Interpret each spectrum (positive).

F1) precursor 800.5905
- Dominant: 453.343,340.259,326.243
- Intermediate: 566.427,454.346,439.327,341.262,327.247,227.175 [C12H23N2O2+],213.160 [C11H21N2O2+],210.149 [C12H20NO2+],196.133 [C11H18NO2+],100.111 [C6H14N+]
- Minor: 567.430
Result: Ion C44H78N7O6+, likely [M+H]+ of C44H77N7O6; structure open. RT = 524 s.
Candidates for C44H77N7O6 [M+H]+, with the chance of each: Rhabdopeptide 5, CNC(CC(C)C)C(=O)N(C)C(C(=O)NC(C(=O)N(C)C(C(=O)N(C)C(C(=O)N(C)C(C(=O)NCCc1ccccc1)C(C)C)C(C)C)C(C)C)C(C)C)C(C)C: 15%; CNC(CC(C)C)C(=O)NC(C(=O)N(C)C(C(=O)N(C)C(C(=O)N(C)C(C(=O)N(C)C(C(=O)NCCc1ccccc1)C(C)C)C(C)C)C(C)C)C(C)C)C(C)C: 5%; CC(C)C(NC(=O)C(C(C)C)N(C)C)C(=O)N(C)C(C(=O)N(C)C(C(=O)N(C)C(C(=O)N(C)C(C(=O)NCCc1ccccc1)C(C)C)C(C)C)C(C)C)C(C)C (in silico): 5%; not listed: 75%

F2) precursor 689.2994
- Dominant: 388.166,285.123,159.092 [C10H11N2+]
- Intermediate: 689.306 [C39H41N6O6+ (precursor)],574.244 [C34H32N5O4+],389.169,373.165,360.170,317.150,302.150,257.128,225.102 [C14H13N2O+],130.064 [C9H8N+],116.069 [C5H10NO2+]
Result: [M+H]+ of C39H40N6O6; a weak lead is xeneprotide A, CC1OC(=O)C2CCCN2C(=O)C(Cc2c[nH]c3ccccc23)NC(=O)C(Cc2c[nH]c3ccccc23)NC(=O)C1NC(=O)Cc1ccccc1 or something close to it. Class: Peptidomimetics. RT = 525 s.
Candidates for C39H40N6O6 [M+H]+, with the chance of each: xeneprotide A, CC1OC(=O)C2CCCN2C(=O)C(Cc2c[nH]c3ccccc23)NC(=O)C(Cc2c[nH]c3ccccc23)NC(=O)C1NC(=O)Cc1ccccc1: 56%; not listed: 44%

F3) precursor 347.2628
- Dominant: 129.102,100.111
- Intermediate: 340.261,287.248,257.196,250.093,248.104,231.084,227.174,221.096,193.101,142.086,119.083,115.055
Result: Fragments with one fitting formula: 100.111 C6H14N+. Formula: undetermined. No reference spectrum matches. RT = 542 s

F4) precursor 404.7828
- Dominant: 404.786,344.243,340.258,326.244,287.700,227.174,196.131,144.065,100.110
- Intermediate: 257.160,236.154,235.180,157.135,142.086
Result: Fragments with one fitting formula: 100.110 C6H14N+. Formula: undetermined. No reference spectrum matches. RT = 514 s

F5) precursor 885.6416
- Dominant: 326.244
- Intermediate: 440.331,439.328,327.247,213.160 [C11H21N2O2+],196.133 [C11H18NO2+]
- Minor: 651.479,552.411,185.165,142.085
Result: Ion C48H85N8O7+, likely [M+H]+ of C48H84N8O7; structure open. RT = 517 s.
Candidates for C48H84N8O7 [M+H]+, with the chance of each: CNC(C(=O)NC(C(=O)N(C)C(C(=O)N(C)C(C(=O)NC(C(=O)N(C)C(C(=O)N(C)C(C(=O)NCCc1ccccc1)C(C)C)C(C)C)C(C)C)C(C)C)C(C)C)C(C)C)C(C)C: 19%; CNC(C(=O)NC(C(=O)N(C)C(C(=O)N(C)C(C(=O)N(C)C(C(=O)NC(C(=O)N(C)C(C(=O)NCCc1ccccc1)C(C)C)C(C)C)C(C)C)C(C)C)C(C)C)C(C)C)C(C)C (in silico): 16%; not listed: 65%

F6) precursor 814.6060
- Dominant: 453.343,340.259,326.244
- Intermediate: 580.443,467.359,454.346,354.275,341.262,227.175 [C12H23N2O2+],213.160 [C11H21N2O2+],210.149 [C12H20NO2+],196.133 [C11H18NO2+],100.111 [C6H14N+]
- Minor: 327.246
Result: Best ion formula, uncertain: C45H80N7O6+. RT = 541 s

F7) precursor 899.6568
- Dominant: 326.244
- Intermediate: 552.411,440.331,439.327,327.246,312.228,213.159 [C11H21N2O2+],196.133 [C11H18NO2+]
- Minor: 666.499,665.495,553.415,425.311,185.164 [C10H21N2O+],142.085 [C7H12NO2+]
Result: [M+H]+ of C49H86N8O7; a weak lead is CNC(C(=O)NC(C(=O)N(C)C(C(=O)N(C)C(C(=O)N(C)C(C(=O)N(C)C(C(=O)N(C)C(C(=O)NCCc1ccccc1)C(C)C)C(C)C)C(C)C)C(C)C)C(C)C)C(C)C)C(C)C or something close to it. RT = 547 s.
Candidates for C49H86N8O7 [M+H]+, with the chance of each: CNC(C(=O)NC(C(=O)N(C)C(C(=O)N(C)C(C(=O)N(C)C(C(=O)N(C)C(C(=O)N(C)C(C(=O)NCCc1ccccc1)C(C)C)C(C)C)C(C)C)C(C)C)C(C)C)C(C)C)C(C)C: 64%; not listed: 36%

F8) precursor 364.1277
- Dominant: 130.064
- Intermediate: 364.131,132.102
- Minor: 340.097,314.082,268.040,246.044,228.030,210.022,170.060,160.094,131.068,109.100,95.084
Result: Tentative formulas, best first: C20H18N3O4+ (80% of fragment height). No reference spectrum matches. RT = 522 s

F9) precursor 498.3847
- Dominant: 498.390 [C27H52N3O5+ (precursor)],147.112 [C6H15N2O2+],130.086 [C6H12NO2+]
- Intermediate: 324.289 [C20H38NO2+],129.102
- Minor: 352.285 [C21H38NO3+],325.293,260.197,148.115,131.090
Result: Ion C27H52N3O5+, likely [M+H]+ of C27H51N3O5; structure open. RT = 520 s

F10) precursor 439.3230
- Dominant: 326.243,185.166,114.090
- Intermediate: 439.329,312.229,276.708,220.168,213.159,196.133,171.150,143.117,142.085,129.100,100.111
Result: Fragments with one fitting formula: 100.111 C6H14N+. Formula: undetermined. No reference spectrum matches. RT = 513 s

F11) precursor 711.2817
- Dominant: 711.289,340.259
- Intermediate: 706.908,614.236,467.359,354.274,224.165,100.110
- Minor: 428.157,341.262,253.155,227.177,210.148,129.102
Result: Best ion formula, uncertain: C39H40N6NaO6+. This scan alone may not settle the call. RT = 528 s

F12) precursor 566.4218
- Dominant: 566.427 [C30H56N5O5+ (precursor)],326.244 [C17H32N3O3+],210.148 [C12H20NO2+],196.134 [C11H18NO2+]
- Intermediate: 453.345,439.326,340.257,327.249,227.175 [C12H23N2O2+],213.160,185.165 [C10H21N2O+],156.101 [C8H14NO2+],142.085 [C7H12NO2+],114.090 [C6H12NO+]
Result: Best ion formula, uncertain: C30H56N5O5+. RT = 526 s

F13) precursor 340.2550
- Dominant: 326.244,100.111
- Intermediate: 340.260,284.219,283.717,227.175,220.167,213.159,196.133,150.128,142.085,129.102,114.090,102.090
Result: Fragments with one fitting formula: 150.128 C10H16N+, 100.111 C6H14N+. Tentative formulas, best first: C18H34N3O3+ (88% of fragment height). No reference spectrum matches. RT = 524 s

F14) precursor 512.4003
- Dominant: 512.405 [C28H54N3O5+ (precursor)],147.112 [C6H15N2O2+],130.085 [C6H12NO2+]
- Intermediate: 338.305 [C21H40NO2+],129.102
- Minor: 366.301 [C22H40NO3+],339.308,260.196,148.115,131.089
Result: Ion C28H54N3O5+, likely [M+H]+ of C28H53N3O5; structure open. RT = 545 s

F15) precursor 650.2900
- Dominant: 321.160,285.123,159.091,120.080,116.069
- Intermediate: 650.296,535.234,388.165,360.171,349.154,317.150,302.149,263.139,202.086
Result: Fragments with one fitting formula: 116.069 C5H10NO2+. Tentative formulas, best first: C29H49NO13P+ (100% of fragment height). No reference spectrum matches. RT = 527 s

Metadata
Organism: Photorhabdus or Xenorhabdus
Acquired on: impact
Study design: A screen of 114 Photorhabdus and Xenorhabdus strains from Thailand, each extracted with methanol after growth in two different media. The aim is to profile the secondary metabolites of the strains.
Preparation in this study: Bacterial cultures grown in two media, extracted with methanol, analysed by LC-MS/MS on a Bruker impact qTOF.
Material: bacterial culture extract
Extract: methanol
Method: Bruker impact qTOF LC-MS/MS
Data set: PhotoXeno Thai screen
